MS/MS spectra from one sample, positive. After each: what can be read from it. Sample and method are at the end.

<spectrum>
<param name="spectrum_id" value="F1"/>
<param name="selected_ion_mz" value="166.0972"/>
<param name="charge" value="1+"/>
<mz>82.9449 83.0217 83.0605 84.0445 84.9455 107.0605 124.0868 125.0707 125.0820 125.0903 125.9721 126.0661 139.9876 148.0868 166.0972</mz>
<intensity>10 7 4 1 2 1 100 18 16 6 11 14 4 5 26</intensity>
<assignment>"" "" "C4H7N2+" "" "" "" "C6H10N3+" "C6H9N2O+" "" "" "" "C5H8N3O+" "" "C8H10N3+" "precursor"</assignment>
</spectrum>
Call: Ion C8H12N3O+, likely [M+H]+ of C8H11N3O; structure open. RT = 180 s.
Structure candidates for C8H11N3O [M+H]+, most likely first: N-(2,5-dimethylpyrimidin-4-yl)acetamide, CC(=O)Nc1nc(C)ncc1C (in silico), p=0.09; CC(=O)Nc1cnc(C)nc1C (in silico), p=0.04; CC(=O)Nc1nc(C)cnc1C (in silico), p=0.04; something else, p=0.83

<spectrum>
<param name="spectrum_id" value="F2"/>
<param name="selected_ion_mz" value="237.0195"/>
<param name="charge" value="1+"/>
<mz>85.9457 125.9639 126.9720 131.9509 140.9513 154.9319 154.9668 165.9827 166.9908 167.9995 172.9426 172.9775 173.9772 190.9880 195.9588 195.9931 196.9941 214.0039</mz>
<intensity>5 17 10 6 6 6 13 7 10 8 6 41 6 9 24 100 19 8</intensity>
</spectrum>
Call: Reads as inorganic or metal-containing ion. RT = 181 s

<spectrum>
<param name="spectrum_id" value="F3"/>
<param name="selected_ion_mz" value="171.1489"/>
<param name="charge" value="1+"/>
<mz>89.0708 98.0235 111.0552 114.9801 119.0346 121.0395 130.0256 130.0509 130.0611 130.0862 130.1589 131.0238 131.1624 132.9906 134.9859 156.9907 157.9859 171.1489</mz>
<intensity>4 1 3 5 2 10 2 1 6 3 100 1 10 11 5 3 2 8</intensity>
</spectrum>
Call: Tentative composition C9H19N2O+. This spectrum alone may not be enough to confirm it. Some main peaks are unassigned, so the spectrum may be mixed. RT = 182 s

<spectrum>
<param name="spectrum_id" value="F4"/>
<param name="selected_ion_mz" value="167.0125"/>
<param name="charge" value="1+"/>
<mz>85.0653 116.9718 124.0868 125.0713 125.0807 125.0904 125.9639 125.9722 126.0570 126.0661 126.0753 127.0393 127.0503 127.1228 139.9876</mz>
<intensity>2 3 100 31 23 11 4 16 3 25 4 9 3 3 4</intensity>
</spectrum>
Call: Probably not a sample metabolite as such: iron adduct ion, FeC5H12ONa+. This scan alone may not settle the call. RT = 182 s

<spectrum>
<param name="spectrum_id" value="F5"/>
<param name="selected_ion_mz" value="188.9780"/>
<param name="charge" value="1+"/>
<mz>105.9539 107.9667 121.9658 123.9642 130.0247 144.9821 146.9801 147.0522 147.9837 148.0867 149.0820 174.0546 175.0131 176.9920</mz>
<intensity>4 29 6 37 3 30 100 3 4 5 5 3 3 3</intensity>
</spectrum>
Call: Reads as inorganic or metal-containing ion. RT = 183 s

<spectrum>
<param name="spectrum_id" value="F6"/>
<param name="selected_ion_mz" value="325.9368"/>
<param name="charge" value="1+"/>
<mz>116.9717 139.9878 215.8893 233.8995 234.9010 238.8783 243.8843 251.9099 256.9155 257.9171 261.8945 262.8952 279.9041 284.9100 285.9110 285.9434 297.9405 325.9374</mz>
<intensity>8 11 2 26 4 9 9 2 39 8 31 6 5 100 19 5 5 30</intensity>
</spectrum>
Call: Reads as inorganic or metal-containing ion. RT = 183 s

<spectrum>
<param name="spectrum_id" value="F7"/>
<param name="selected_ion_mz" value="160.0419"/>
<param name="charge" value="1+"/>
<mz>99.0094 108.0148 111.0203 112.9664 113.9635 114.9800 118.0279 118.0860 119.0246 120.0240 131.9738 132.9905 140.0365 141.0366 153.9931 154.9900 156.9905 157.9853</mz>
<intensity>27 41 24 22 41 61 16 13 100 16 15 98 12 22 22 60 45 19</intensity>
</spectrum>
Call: Mass differences fit HF to 140.0365. RT = 183 s

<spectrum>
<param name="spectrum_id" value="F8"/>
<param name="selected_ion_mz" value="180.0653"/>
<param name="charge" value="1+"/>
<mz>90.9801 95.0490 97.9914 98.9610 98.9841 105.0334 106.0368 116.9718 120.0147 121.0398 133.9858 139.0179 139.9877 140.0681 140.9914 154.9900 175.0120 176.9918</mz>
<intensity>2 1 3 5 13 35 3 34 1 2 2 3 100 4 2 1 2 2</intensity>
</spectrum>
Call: Composition C9H10NO3+; not identified further. Some main peaks are unassigned, so the spectrum may be mixed. RT = 183 s

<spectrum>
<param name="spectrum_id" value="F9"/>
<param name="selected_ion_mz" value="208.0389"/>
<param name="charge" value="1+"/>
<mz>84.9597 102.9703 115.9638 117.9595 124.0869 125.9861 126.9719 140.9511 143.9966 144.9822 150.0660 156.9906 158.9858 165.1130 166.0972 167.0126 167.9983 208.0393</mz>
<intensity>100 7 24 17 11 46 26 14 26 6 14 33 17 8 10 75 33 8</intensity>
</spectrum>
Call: Probably not a sample metabolite as such: calcium adduct ion, CaC7H10N3O2+. RT = 184 s

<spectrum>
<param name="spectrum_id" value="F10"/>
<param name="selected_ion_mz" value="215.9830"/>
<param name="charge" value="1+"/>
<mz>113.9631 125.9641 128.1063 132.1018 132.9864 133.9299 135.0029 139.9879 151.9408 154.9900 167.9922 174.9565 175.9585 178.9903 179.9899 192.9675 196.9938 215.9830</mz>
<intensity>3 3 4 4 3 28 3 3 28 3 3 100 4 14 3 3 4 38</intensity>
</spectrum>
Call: Reads as inorganic or metal-containing ion. RT = 184 s

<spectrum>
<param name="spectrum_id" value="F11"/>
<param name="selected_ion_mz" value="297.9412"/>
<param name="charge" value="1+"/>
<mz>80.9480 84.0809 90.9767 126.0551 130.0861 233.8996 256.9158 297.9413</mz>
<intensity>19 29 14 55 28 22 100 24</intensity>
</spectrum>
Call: Reads as inorganic or metal-containing ion. This scan alone may not settle the call. RT = 184 s

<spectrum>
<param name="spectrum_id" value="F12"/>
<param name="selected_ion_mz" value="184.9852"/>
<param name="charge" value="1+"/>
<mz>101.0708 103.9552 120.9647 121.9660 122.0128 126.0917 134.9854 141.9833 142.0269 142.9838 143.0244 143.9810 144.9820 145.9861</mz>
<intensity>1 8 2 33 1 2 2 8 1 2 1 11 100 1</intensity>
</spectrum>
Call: Reads as inorganic or metal-containing ion. RT = 185 s

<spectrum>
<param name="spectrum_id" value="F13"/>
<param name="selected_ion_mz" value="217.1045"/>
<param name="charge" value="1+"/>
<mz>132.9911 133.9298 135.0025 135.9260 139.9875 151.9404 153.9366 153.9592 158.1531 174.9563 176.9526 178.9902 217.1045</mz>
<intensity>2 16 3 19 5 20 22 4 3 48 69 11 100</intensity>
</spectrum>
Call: Reads as inorganic or metal-containing ion. RT = 185 s

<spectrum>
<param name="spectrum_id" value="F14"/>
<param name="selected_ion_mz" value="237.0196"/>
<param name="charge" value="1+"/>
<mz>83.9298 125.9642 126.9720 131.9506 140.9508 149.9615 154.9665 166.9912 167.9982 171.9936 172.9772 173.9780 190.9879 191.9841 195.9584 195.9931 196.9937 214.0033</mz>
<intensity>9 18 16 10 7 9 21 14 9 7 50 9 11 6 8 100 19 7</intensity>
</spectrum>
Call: Reads as inorganic or metal-containing ion. RT = 186 s

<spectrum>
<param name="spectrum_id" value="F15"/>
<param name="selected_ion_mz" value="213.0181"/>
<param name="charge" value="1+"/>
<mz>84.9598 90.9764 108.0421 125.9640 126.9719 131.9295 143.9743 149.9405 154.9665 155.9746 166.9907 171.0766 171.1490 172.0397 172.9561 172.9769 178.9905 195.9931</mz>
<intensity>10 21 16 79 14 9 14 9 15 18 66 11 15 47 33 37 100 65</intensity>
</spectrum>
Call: Probably not a sample metabolite as such: iron adduct ion, FeC6H14O3Na+. RT = 186 s

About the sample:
Instrument: Q Exactive
This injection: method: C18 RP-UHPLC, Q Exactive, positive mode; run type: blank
